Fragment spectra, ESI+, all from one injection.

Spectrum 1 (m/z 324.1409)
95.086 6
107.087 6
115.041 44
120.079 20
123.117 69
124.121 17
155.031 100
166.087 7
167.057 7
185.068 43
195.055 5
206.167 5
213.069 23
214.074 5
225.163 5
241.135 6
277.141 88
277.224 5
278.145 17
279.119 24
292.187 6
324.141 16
Likely formula C14H23NO6 ([M+Na]+, ion C14H23NNaO6+). RT = 7.6 min.
Annotated peaks: 324.141: precursor | 279.119: C13H20NaO5+ | 185.068: C8H11NO4+• | 155.031: C5H8NaO4+ | 123.117: C9H15+ | 120.079: C6H11NNa+ | 95.086: C7H11+

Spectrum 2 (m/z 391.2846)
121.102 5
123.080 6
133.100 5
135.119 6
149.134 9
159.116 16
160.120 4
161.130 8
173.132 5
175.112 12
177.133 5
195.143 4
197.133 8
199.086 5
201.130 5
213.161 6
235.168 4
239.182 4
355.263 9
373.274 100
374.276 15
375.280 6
The ion is C24H39O4+. A better scan would help confirm this. RT = 7.7 min.
Annotated peaks: 373.274: C24H37O3+ | 355.263: C24H35O2+ | 197.133: C15H17+ | 175.112: C12H15O+ | 173.132: C13H17+ | 159.116: C12H15+ | 133.100: C10H13+ | 123.080: C8H11O+ | 121.102: C9H13+

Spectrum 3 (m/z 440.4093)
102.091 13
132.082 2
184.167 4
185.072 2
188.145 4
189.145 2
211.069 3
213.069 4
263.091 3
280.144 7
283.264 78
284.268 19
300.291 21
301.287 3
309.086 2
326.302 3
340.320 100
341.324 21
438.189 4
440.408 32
Likely formula C27H53NO3 ([M+H]+, ion C27H54NO3+). A better scan would help confirm this. RT = 7.7 min.
Annotated peaks: 440.408: precursor | 340.320: C21H42NO2+ | 283.264: C18H35O2+ | 102.091: C5H12NO+
Ranked candidates for C27H53NO3 [M+H]+: CCCCCCCCCCCCCCCC(=O)OCCN1C(C)(C)CC(O)CC1(C)C (in silico): 19% | not listed: 81%

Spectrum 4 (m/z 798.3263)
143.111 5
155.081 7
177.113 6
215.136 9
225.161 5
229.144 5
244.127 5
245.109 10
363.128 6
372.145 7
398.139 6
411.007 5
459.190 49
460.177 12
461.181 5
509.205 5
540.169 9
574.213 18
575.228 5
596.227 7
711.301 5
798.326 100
Likely formula C35H49N7O13 ([M+Na]+, ion C35H49N7NaO13+). Another ion of the same compound would help confirm this. RT = 7.8 min.
Annotated peaks: 798.326: precursor | 711.301: C34H43N6O11+ | 245.109: C5H17N4O7+ | 244.127: C8H19N3NaO4+ | 215.136: C8H20N2NaO3+ | 155.081: C7H11N2O2+

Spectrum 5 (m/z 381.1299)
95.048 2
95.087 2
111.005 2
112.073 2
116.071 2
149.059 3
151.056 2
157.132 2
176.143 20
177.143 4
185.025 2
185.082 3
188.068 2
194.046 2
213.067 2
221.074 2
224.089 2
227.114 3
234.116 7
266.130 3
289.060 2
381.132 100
The ion is C20H22NaO6+. Another ion of the same compound would help confirm this. RT = 7.9 min

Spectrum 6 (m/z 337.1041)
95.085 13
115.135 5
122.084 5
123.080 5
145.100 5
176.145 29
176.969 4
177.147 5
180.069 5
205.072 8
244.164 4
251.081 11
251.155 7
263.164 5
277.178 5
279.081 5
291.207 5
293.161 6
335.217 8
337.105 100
The ion is C18H18NaO5+. Another ion of the same compound would help confirm this. RT = 7.9 min

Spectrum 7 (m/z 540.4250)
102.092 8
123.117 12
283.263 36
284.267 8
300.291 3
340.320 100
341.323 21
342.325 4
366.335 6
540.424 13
Likely formula C31H57NO6 ([M+H]+, ion C31H58NO6+). RT = 7.9 min.
Annotated peaks: 540.424: precursor | 366.335: C23H44NO2+ | 340.320: C21H42NO2+ | 283.263: C18H35O2+ | 123.117: C9H15+ | 102.092: C5H12NO+
Ranked candidates for C31H57NO6 [M+H]+: CCCCCCCCCCCCCCCC(=O)OCCN1C(C)(C)CC(OC(=O)CCC(=O)O)CC1(C)C (in silico): 23% | not listed: 77%

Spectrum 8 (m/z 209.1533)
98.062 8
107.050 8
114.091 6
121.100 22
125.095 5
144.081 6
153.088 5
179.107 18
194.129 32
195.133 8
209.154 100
Likely formula C13H20O2 ([M+H]+, ion C13H21O2+). A better scan would help confirm this. RT = 8.0 min.
Annotated peaks: 209.154: precursor | 194.129: C12H18O2+• | 179.107: C11H15O2+ | 121.100: C9H13+ | 107.050: C7H7O+
Ranked candidates for C13H20O2 [M+H]+: CC(=O)C=CC12OC1(C)CCCC2(C)C: 32% | 3,4,5,6-tetraethylpyran-2-one, CCc1oc(=O)c(CC)c(CC)c1CC: 3% | not listed: 65%

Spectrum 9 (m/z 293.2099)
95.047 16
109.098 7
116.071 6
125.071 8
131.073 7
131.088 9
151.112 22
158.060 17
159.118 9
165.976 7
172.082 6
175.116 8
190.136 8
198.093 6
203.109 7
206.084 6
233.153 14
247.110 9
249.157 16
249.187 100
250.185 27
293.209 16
Small ions: 151.112 C10H15O+. RT = 8.1 min

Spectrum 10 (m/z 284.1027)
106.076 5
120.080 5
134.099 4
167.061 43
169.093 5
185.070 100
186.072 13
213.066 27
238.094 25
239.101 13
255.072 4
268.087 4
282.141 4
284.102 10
Likely formula C15H13N3O3 ([M+H]+, ion C15H14N3O3+). A better scan would help confirm this. RT = 8.2 min.
Annotated peaks: 284.102: precursor | 213.066: C12H9N2O2+ | 185.070: C11H9N2O+ | 167.061: C11H7N2+ | 120.080: C8H10N+
Ranked candidates for C15H13N3O3 [M+H]+: 2-(9H-pyrido[3,4-b]indole-3-carbonylamino)propanoic acid, CC(NC(=O)c1cc2c(cn1)[nH]c1ccccc12)C(=O)O: 26% | CC(NC(=O)c1nccc2c1[nH]c1ccccc12)C(=O)O (in silico): 13% | not listed: 61%

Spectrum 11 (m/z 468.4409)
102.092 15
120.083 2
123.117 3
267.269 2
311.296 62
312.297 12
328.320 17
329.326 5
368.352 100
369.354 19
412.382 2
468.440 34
[M+H]+ of C29H57NO3; a weak lead is CCCCCCCCCCCCCCCCCC(=O)OCCN1C(C)(C)CC(O)CC1(C)C or something close to it. A better scan would help confirm this. RT = 8.2 min.
Annotated peaks: 468.440: precursor | 368.352: C23H46NO2+ | 328.320: C20H42NO2+ | 102.092: C5H12NO+
Ranked candidates for C29H57NO3 [M+H]+: CCCCCCCCCCCCCCCCCC(=O)OCCN1C(C)(C)CC(O)CC1(C)C: 65% | not listed: 35%

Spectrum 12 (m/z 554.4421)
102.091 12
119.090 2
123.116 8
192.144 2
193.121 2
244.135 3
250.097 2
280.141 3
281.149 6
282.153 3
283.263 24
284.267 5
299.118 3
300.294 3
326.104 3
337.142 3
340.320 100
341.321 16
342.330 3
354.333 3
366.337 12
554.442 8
The ion is C32H60NO6+. A better scan would help confirm this. RT = 8.3 min.
Annotated peaks: 554.442: precursor | 366.337: C23H44NO2+ | 340.320: C21H42NO2+ | 283.263: C18H35O2+ | 123.116: C9H15+ | 102.091: C5H12NO+

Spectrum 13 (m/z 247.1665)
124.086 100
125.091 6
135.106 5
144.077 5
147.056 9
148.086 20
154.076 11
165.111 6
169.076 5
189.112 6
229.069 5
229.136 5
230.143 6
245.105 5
Best ion formula, uncertain: C12H19N6+. A better scan would help confirm this. RT = 8.3 min.
Annotated peaks: 148.086: C8H10N3+ | 124.086: C6H10N3+

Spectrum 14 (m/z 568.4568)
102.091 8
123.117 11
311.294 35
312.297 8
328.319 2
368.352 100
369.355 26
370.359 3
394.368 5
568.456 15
Likely formula C33H61NO6 ([M+H]+, ion C33H62NO6+). RT = 8.4 min.
Annotated peaks: 568.456: precursor | 394.368: C25H48NO2+ | 368.352: C23H46NO2+ | 311.294: C20H39O2+ | 123.117: C9H15+ | 102.091: C5H12NO+
Ranked candidates for C33H61NO6 [M+H]+: CCCCCCCCCCCCCCCCCC(=O)OCCN1C(C)(C)CC(OC(=O)CCC(=O)O)CC1(C)C (in silico): 21% | not listed: 79%

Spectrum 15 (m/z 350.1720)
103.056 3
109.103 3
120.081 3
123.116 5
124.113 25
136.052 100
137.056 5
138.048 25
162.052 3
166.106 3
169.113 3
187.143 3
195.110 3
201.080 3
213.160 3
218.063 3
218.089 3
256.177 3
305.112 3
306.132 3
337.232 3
Small ions: 124.113 C8H14N+, 123.116 C9H15+. RT = 8.4 min

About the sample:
Source: Cutibacterium acnes
MS platform: maXis
Setting: anaerobic
Treatment: monoculture
Material: culture XAD16 extract
Method: C18 reversed phase, maXis Q-TOF, ESI positive
Strain: KPA171202
Extract: methanol-water (4:1)
Medium: BHI with XAD16
Data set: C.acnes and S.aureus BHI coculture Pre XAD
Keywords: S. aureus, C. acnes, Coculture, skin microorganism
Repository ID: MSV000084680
